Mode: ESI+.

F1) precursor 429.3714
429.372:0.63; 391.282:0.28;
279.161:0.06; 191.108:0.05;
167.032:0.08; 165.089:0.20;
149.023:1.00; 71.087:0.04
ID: Ion formula probably C29H49O2+. A better scan would help confirm this. Much of the strong signal is not assigned to this ion. Eluted at 8.1 min.

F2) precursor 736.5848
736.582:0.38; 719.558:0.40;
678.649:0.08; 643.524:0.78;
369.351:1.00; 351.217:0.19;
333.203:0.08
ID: A weak lead: CE 20:5;O3, C47H74O5, [M+NH4]+. A better scan would help confirm this. Confidence 0.50. Eluted at 8.1 min.
Fragment ions: 736.582 precursor; 719.558 C47H75O5+; 643.524 C41H71O5+; 369.351 C27H45+; 351.217 C20H31O5+; 333.203 C20H29O4+

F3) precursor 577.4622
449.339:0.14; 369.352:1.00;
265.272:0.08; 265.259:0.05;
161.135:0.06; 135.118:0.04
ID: Ion formula probably C39H61O3+. Confidence 0.56. Eluted at 8.1 min.
Possible structures for C39H60O3 [M+H]+ (probability): CC(C)CCCC(C)C1CCC2C3CC=C4CC(OC(=O)CCCCCOc5ccccc5)CCC4(C)C3CCC12C (0.21); CCCCCOc1ccc(C(=O)OC2CCC3(C)C(=CCC4C3CCC3(C)C(C(C)CCCC(C)C)CCC43)C2)cc1 (0.15); CCCCCCCCC1CCC2C3CC=C4CC(OC(=O)Oc5ccc(CCCCC)cc5)CCC4(C)C3CCC12C (0.06); other (0.58)
Fragment ions: 449.339 C31H45O2+; 369.352 C27H45+; 135.118 C10H15+

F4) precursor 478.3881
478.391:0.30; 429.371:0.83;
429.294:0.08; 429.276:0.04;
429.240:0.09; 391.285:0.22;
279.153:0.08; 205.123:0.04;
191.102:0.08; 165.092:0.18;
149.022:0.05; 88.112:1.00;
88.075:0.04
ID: Ion formula probably C29H52NO4+. Confidence 0.59. Eluted at 8.1 min.
Fragment ions: 478.391 precursor; 391.285 C24H39O4+; 205.123 C13H17O2+; 165.092 C10H13O2+; 149.022 C8H5O3+; 88.112 C5H14N+; 88.075 C4H10NO+

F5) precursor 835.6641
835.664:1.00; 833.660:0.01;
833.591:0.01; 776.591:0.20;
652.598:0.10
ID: C47H93N2NaO6P+; most likely C47H93N2O6P as [M+Na]+. No structure assigned. Likely class: Sphingolipids. A better scan would help confirm this. Confidence 0.83. Eluted at 7.8 min.
Fragment ions: 776.591 C44H84NNaO6P+

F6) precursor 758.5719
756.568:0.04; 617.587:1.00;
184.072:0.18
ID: Likely the lipid PC 34:2 (C42H80NO8P, [M+H]+). Confidence 0.81. Eluted at 8.0 min.
Fragment ions: 617.587 C41H77O3+; 184.072 C5H15NO4P+

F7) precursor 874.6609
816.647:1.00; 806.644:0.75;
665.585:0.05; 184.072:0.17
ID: Ion formula probably C52H93NO7P+. A better scan would help confirm this. Eluted at 8.0 min.

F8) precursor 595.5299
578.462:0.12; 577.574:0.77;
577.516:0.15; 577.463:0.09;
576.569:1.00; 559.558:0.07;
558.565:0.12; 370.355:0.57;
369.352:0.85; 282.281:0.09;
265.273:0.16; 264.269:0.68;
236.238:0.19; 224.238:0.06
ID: Composition C37H71O5+; not identified further. A better scan would help confirm this. Much of the strong signal is not assigned to this ion. Eluted at 8.1 min.

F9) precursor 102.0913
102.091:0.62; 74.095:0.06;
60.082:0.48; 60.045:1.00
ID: Ion formula probably C5H12NO+. Confidence 0.80. Eluted at 8.1 min.
Fragment ions: 102.091 precursor; 74.095 C4H12N+; 60.082 C3H10N+; 60.045 C2H6NO+

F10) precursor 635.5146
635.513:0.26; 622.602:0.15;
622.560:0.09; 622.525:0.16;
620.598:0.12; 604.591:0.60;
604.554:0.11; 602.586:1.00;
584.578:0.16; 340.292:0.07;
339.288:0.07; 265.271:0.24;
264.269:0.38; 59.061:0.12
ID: Ion formula probably C41H67N2O3+. Another ion of the same compound would help confirm this. Much of the strong signal is not assigned to this ion. Eluted at 8.1 min.

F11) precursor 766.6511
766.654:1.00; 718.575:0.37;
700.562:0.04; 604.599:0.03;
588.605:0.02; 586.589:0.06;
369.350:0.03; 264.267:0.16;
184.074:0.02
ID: Ion formula probably C46H88NO7+. A better scan would help confirm this. Eluted at 8.0 min.

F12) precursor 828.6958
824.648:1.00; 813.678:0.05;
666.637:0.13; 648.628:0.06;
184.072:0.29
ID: Ion formula probably C48H94NO9+. Eluted at 7.8 min.

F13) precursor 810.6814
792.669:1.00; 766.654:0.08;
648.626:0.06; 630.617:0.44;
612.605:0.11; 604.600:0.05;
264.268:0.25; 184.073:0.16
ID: A weak lead: HexCer 42:2;O2, C48H91NO8, [M+H]+. Confidence 0.55. Eluted at 8.0 min.
Fragment ions: 792.669 C48H90NO7+; 766.654 C46H88NO7+; 648.626 C42H82NO3+; 630.617 C42H80NO2+; 612.605 C42H78NO+; 604.600 C40H78NO2+; 264.268 C18H34N+

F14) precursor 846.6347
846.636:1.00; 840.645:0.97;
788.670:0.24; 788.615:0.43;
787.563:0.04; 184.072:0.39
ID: Ion formula probably C48H90NNaO7P+. A better scan would help confirm this. Eluted at 7.8 min.

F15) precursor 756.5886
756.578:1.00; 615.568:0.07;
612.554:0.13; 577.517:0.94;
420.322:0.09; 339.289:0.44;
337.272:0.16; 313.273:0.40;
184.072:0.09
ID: Ion formula probably C43H83NO7P+. Likely class: Glycerophospholipids. Confidence 0.77. Eluted at 8.0 min.
Fragment ions: 615.568 C41H75O3+; 577.517 C37H69O4+; 420.322 C22H47NO4P+; 339.289 C21H39O3+; 337.272 C21H37O3+; 313.273 C19H37O3+; 184.072 C5H15NO4P+

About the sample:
Organism or sample type: Mus musculus
Preparation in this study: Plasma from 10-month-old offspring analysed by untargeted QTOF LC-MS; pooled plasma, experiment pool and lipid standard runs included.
Treatment: maternal control diet plus BPA
Material: plasma
Time: 10 months
Data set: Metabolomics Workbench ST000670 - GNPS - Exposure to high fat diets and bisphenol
